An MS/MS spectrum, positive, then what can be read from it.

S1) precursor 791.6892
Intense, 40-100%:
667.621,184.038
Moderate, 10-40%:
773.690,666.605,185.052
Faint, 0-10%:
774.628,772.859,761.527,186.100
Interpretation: Tentative composition C45H94N2O6P+. What was isolated is the M+2 isotope of that ion. tR 1418 s.

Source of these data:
MS platform: LTQ Velos ETD
Run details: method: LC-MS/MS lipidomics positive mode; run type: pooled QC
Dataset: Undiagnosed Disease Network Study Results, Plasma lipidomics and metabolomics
